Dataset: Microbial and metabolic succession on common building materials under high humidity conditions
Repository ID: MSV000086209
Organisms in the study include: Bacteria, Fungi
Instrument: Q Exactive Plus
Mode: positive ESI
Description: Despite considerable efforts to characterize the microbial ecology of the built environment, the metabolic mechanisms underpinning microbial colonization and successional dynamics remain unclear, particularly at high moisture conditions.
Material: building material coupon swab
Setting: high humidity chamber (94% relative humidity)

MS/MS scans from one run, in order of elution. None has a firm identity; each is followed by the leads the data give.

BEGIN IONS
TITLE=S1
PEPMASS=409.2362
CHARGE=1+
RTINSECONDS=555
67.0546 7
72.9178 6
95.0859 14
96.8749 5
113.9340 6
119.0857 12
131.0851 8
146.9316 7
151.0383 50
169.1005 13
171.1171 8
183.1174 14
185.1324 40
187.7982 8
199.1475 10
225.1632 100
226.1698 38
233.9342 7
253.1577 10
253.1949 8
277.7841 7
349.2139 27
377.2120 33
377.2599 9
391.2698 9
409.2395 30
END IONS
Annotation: Best ion formula, uncertain: C26H33O4+.
Fragment ions: 67.0546 C5H7+; 95.0859 C7H11+; 119.0857 C9H11+; 131.0851 C10H11+; 151.0383 C8H7O3+; 169.1005 C13H13+; 171.1171 C13H15+; 183.1174 C14H15+; 185.1324 C14H17+; 199.1475 C15H19+; 225.1632 C17H21+ (C9H12O4 lost); 253.1577 C18H21O+ (C8H12O3 lost); 253.1949 C19H25+ (C7H8O4 lost); 377.2120 C25H29O3+ (CH4O lost); 409.2395 precursor

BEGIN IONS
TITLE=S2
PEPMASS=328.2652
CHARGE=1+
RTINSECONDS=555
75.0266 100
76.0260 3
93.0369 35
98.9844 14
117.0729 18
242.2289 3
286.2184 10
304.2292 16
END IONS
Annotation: Losses from the precursor: C3H6 to 286.2184. Formula candidates: C19H38NOS+ (score 0.43, explains 64%). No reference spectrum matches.

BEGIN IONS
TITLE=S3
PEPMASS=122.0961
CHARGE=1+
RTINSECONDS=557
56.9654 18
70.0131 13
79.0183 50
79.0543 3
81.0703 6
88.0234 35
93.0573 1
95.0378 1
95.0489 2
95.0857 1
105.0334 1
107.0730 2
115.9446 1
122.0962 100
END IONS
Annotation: Composition C8H12N+; not identified further. A better scan would help confirm this. Much of the strong signal is not assigned to this ion.

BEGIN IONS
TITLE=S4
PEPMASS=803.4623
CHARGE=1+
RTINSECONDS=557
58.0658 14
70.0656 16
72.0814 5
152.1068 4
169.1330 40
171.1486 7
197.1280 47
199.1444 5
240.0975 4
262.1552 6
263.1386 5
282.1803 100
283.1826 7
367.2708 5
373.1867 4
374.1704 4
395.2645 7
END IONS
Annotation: By mass alone: 70.0656 C4H8N+, 58.0658 C3H8N+. Possible markers: 70.0656 (proline immonium). Formula: undetermined. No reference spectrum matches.

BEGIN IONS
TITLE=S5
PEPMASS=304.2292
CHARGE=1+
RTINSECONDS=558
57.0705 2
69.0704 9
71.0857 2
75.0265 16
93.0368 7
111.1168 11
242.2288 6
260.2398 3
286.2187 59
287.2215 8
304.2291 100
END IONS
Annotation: Losses from the precursor: H2O to 286.2187. Formula candidates: C16H34NO2S+ (score 0.55, explains 82%). Top candidate: [M+H]+ of C16H33NO2S. If C16H34NO2S+: main product ions: 286.2187 C16H32NOS+, 260.2398 C15H34NS+, 111.1168 C8H15+, 93.0368 C3H9OS+, 75.0265 C3H7S+, 69.0704 C5H9+. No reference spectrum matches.

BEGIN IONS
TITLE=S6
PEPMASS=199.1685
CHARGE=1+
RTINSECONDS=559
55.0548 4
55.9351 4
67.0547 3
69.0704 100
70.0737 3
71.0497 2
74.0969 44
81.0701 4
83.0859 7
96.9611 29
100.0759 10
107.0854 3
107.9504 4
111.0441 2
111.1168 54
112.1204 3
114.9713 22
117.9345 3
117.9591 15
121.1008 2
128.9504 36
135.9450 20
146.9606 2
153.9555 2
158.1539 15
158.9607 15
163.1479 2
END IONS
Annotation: Composition C12H23O2+; not identified further. A better scan would help confirm this. Much of the strong signal is not assigned to this ion.

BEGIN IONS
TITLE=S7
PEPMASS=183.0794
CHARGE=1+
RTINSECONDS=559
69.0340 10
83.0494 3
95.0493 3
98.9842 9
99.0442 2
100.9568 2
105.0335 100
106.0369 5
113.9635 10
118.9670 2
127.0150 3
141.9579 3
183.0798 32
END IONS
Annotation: Likely Benzophenone, O=C(c1ccccc1)c1ccccc1 (C13H10O, [M+H]+). Class: Benzene and substituted derivatives.
Candidates for C13H10O [M+H]+, with the chance of each: Benzophenone, O=C(c1ccccc1)c1ccccc1, p=0.80; 1-phenylhepta-3,5-diyn-1-one, CC#CC#CCC(=O)c1ccccc1, p=0.04; not listed, p=0.16
Fragment ions: 69.0340 C4H5O+ (C9H6 lost); 105.0335 C7H5O+ benzoyl; 183.0798 precursor

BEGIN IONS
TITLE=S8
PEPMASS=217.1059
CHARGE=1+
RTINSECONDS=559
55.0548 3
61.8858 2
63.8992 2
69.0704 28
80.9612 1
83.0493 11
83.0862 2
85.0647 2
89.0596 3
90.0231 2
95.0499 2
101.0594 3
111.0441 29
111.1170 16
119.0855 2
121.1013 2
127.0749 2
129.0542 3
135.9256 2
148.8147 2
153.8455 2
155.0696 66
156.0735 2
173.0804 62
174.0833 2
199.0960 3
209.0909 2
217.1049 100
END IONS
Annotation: Formula candidates: C10H17O5+ (score 0.78, explains 85%). Top candidate: [M+H]+ of C10H16O5. If C10H17O5+: fragment formulas: 199.0960 C10H15O4+, 173.0804 C8H13O4+, 155.0696 C8H11O3+, 129.0542 C6H9O3+, 111.1170 C8H15+, 111.0441 C6H7O2+, 101.0594 C5H9O2+, 89.0596 C4H9O2+, 83.0493 C5H7O+, 69.0704 C5H9+, 55.0548 C4H7+. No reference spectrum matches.

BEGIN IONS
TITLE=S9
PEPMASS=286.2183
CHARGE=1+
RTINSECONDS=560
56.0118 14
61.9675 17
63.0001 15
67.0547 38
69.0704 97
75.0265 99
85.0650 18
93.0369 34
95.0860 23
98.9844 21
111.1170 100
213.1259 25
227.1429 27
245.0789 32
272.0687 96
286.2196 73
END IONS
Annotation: Formula candidates: C16H32NOS+ (score 0.67, explains 55%). Top candidate: [M+H]+ of C16H31NOS. If C16H32NOS+: assigned ions: 111.1170 C8H15+, 95.0860 C7H11+, 93.0369 C3H9OS+, 85.0650 C5H9O+, 75.0265 C3H7S+, 69.0704 C5H9+, 67.0547 C5H7+. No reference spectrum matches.

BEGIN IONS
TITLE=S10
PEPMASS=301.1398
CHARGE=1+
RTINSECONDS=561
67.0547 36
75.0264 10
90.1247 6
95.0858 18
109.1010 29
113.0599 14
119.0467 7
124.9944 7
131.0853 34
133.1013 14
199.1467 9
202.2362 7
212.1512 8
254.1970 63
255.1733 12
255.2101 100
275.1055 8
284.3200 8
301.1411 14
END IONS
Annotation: Best ion formula, uncertain: C16H22NaO4+.

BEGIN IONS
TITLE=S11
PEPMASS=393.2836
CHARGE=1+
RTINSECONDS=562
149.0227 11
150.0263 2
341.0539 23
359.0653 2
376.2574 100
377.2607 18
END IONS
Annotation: Best ion formula, uncertain: C21H37N4O3+.
Candidates for C21H33N3O3 [M+NH4]+, with the chance of each: CC(C)(C)C(=O)Nc1cc(NC(=O)C(C)(C)C)cc(NC(=O)C(C)(C)C)c1, p=0.25; not listed, p=0.75
Fragment ions: 149.0227 C8H5O3+; 376.2574 C21H34N3O3+ (NH3 lost)

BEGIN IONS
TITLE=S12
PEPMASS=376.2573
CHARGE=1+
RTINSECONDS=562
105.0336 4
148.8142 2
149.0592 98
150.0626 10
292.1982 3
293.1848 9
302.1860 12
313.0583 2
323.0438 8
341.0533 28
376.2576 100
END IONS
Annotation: Tentatively CC(C)(C)C(=O)Nc1cc(NC(=O)C(C)(C)C)cc(NC(=O)C(C)(C)C)c1 (C21H33N3O3, [M+H]+). A better scan would help confirm this.
Candidates for C21H33N3O3 [M+H]+, with the chance of each: CC(C)(C)C(=O)Nc1cc(NC(=O)C(C)(C)C)cc(NC(=O)C(C)(C)C)c1, p=0.52; not listed, p=0.48
Fragment ions: 149.0592 C9H9O2+; 293.1848 C16H25N2O3+ (C5H9N lost); 302.1860 C17H24N3O2+ (C4H10O lost); 376.2576 precursor

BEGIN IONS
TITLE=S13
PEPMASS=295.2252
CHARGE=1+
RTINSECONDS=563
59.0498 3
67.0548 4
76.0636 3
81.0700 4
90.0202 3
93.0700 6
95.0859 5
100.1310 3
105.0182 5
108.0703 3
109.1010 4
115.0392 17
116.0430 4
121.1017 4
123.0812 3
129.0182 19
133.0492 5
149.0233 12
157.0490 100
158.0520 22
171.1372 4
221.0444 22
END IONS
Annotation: Composition C18H31O3+; not identified further. A better scan would help confirm this. Much of the strong signal is not assigned to this ion.

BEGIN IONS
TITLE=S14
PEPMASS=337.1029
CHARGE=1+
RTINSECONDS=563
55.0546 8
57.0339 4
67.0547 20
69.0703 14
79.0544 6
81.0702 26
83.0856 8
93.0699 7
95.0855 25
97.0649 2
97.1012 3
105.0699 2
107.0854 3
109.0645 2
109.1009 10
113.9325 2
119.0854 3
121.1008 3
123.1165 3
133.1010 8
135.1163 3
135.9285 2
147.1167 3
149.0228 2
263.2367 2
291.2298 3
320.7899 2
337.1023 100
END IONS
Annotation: Likely formula C18H18O5 ([M+Na]+, ion C18H18NaO5+).
Fragment ions: 55.0546 C4H7+; 57.0339 C3H5O+; 67.0547 C5H7+; 69.0703 C5H9+; 79.0544 C6H7+; 81.0702 C6H9+; 83.0856 C6H11+; 93.0699 C7H9+; 95.0855 C7H11+; 97.0649 C6H9O+; 97.1012 C7H13+; 105.0699 C8H9+; 107.0854 C8H11+; 109.0645 C7H9O+; 109.1009 C8H13+; 119.0854 C9H11+; 121.1008 C9H13+; 133.1010 C10H13+; 135.1163 C10H15+; 147.1167 C11H15+ (C7H3NaO5 lost); 149.0228 C8H5O3+ (C10H13NaO2 lost); 337.1023 precursor

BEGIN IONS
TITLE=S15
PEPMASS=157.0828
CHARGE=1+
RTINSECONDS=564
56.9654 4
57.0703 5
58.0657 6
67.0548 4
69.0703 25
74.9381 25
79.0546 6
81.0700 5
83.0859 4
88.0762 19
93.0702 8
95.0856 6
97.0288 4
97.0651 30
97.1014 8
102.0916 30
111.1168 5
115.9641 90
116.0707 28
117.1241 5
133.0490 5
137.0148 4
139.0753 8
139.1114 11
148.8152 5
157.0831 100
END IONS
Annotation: Best ion formula, uncertain: C6H14NaO3+. Another ion of the same compound would help confirm this. Much of the strong signal is not assigned to this ion.

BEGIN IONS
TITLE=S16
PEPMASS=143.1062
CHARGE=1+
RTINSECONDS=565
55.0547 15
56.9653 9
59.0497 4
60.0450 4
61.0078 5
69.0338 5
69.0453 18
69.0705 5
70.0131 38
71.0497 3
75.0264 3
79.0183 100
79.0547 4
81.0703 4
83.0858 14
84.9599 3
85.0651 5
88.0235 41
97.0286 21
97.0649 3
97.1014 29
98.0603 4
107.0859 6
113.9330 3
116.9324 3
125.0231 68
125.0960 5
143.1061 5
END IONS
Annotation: Likely formula C8H14O2 ([M+H]+, ion C8H15O2+). Much of the strong signal is not assigned to this ion.

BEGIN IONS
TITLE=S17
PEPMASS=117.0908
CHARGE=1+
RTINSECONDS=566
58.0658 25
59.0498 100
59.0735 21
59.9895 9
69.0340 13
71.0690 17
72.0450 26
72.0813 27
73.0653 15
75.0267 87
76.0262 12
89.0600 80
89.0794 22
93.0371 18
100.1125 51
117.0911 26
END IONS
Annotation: Best ion formula, uncertain: C6H13O2+. Much of the strong signal is not assigned to this ion.

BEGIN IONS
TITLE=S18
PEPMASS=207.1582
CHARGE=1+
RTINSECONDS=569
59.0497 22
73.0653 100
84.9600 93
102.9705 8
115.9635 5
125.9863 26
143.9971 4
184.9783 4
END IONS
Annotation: Likely formula C10H22O4 ([M+H]+, ion C10H23O4+). Class: Organooxygen compounds. A better scan would help confirm this.
Candidates for C10H22O4 [M+H]+, with the chance of each: COCC(C)OCC(C)OCC(C)O, p=0.39; 2-[2-(2-methoxypropoxy)propoxy]propan-1-ol, COC(C)COC(C)COC(C)CO, p=0.09; 2-[1-(1-methoxypropan-2-yloxy)propan-2-yloxy]propan-1-ol, COCC(C)OCC(C)OC(C)CO, p=0.03; 1-[1-(2-methoxypropoxy)propan-2-yloxy]propan-2-ol, COC(C)COCC(C)OCC(C)O, p=0.03; not listed, p=0.46
Fragment ions: 59.0497 C3H7O+ (C7H16O3 lost); 73.0653 C4H9O+ (C6H14O3 lost)

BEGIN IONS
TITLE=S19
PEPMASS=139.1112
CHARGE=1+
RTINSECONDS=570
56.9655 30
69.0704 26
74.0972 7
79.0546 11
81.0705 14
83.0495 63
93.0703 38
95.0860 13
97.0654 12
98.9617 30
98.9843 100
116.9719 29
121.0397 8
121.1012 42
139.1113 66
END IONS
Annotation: Likely formula C9H14O ([M+H]+, ion C9H15O+).
Fragment ions: 69.0704 C5H9+ (C4H6O lost); 79.0546 C6H7+ (C3H8O lost); 81.0705 C6H9+ (C3H6O lost); 83.0495 C5H7O+ (C4H8 lost); 93.0703 C7H9+ (C2H6O lost); 95.0860 C7H11+ (C2H4O lost); 97.0654 C6H9O+ (C3H6 lost); 121.1012 C9H13+ (H2O lost); 139.1113 precursor
